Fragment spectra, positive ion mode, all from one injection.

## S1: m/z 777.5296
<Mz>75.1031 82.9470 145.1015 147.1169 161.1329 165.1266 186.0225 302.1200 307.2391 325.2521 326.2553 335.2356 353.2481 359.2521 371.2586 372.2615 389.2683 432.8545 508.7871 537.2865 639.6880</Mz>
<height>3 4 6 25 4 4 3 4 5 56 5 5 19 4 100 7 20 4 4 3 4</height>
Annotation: Ion formula probably C48H73O8+. Confidence 0.90. It comes off at 5.5 min.

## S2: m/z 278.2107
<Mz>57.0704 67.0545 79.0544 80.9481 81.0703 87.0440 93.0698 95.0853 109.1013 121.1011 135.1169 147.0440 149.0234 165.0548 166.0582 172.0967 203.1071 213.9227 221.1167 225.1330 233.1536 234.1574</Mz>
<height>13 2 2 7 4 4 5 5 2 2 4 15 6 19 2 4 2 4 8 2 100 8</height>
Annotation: Precursor loses C2H7N to 233.1536. Ion formula probably C17H28NO2+. Confidence 0.88. It comes off at 6.0 min.

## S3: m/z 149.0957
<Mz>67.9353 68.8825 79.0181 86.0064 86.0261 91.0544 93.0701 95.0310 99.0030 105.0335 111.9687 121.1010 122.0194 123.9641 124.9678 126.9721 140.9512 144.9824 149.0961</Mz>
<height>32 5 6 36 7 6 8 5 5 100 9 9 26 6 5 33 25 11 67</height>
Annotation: Ion formula probably C10H13O+. May be an in-source fragment. It comes off at 6.3 min.

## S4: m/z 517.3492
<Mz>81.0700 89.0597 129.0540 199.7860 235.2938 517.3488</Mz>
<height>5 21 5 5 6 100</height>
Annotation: Fragments with one fitting formula: 89.0597 C4H9O2+, 81.0700 C6H9+. Commonly read as 89.0597 (polyethylene glycol unit), though other structures fit. It comes off at 6.4 min.

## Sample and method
Organism or sample type: Mus musculus
Mass spectrometer: Q Exactive
Preparation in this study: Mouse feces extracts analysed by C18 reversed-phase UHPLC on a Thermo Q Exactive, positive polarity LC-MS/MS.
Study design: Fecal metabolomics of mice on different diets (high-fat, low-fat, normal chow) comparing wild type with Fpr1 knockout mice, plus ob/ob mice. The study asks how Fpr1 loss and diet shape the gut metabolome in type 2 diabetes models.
Run details: medium: high-fat diet; material: feces; genotype: wild type
Dataset: SEED - Fpr1
MassIVE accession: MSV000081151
